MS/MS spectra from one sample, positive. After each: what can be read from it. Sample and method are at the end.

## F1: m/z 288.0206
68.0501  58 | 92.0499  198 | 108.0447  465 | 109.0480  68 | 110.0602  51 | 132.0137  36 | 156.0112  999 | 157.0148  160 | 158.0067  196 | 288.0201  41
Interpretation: Tentatively Cc1onc(NS(=O)(=O)c2ccc(N)cc2)c1Cl (C10H10ClN3O3S, [M+H]+). It comes off at 170 s.
Peak formulas, by exact mass: 288.0201 = C10H11ClN3O3S+ precursor | 156.0112 = C6H6NO2S+ | 110.0602 = C6H8NO+ | 108.0447 = C6H6NO+ | 92.0499 = C6H6N+ | 68.0501 = C4H6N+
Structure candidates for C10H10ClN3O3S [M+H]+, most likely first: Cc1onc(NS(=O)(=O)c2ccc(N)cc2)c1Cl, p=0.67 | none of these, p=0.33

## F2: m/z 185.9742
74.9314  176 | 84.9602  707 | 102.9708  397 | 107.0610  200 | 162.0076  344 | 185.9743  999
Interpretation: Likely inorganic or metal-containing ion. It comes off at 172 s.

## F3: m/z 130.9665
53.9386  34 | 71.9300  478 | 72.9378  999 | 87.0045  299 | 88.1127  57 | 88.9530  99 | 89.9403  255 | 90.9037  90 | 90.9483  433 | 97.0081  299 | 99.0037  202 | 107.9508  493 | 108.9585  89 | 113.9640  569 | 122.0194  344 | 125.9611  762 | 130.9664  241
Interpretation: Likely inorganic or metal-containing ion. It comes off at 172 s.

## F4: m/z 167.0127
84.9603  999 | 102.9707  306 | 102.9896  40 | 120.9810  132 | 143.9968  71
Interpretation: Likely inorganic or metal-containing ion. It comes off at 174 s.

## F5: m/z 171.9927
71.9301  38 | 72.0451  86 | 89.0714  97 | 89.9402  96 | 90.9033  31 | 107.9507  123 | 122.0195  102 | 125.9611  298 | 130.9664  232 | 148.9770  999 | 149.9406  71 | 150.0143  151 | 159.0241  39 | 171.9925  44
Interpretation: Likely inorganic or metal-containing ion. It comes off at 174 s.

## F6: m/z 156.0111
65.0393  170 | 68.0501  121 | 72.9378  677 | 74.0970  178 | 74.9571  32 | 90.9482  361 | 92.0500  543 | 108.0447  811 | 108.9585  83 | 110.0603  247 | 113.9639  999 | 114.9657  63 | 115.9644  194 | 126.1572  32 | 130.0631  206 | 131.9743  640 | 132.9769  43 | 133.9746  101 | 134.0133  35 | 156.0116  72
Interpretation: Likely formula C6H5NO2S ([M+H]+, ion C6H6NO2S+). It comes off at 176 s.
Peak formulas, by exact mass: 156.0116 = C6H6NO2S+ precursor | 113.9639 = C3NO2S+ (loss of C3H6) | 108.0447 = C6H6NO+ (loss of OS) | 92.0500 = C6H6N+ (loss of O2S) | 68.0501 = C4H6N+ (loss of C2O2S) | 65.0393 = C5H5+ (loss of CHNO2S)

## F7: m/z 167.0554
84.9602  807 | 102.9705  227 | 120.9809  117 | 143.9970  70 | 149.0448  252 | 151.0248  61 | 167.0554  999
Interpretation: Neutral losses: H2O to 149.0448. Formula: undetermined. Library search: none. It comes off at 176 s.

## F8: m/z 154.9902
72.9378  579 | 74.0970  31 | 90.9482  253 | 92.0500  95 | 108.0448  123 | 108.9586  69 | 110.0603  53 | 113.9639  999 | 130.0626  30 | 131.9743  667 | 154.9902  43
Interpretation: Likely inorganic or metal-containing ion. It comes off at 176 s.

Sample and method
Instrument: Q Exactive
Preparation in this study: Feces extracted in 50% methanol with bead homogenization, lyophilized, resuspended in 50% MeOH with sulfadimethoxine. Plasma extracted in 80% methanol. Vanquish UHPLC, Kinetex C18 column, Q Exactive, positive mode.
Sample metadata: material: standard mix of sulfamethazine, sulfamethizole, sulfachloropyridazine, amitriptyline, coumarin 314; run type: standard; method: C18 reverse phase, positive mode, Q Exactive
Data set: ONR Primary - Stool and Plasma
Accession: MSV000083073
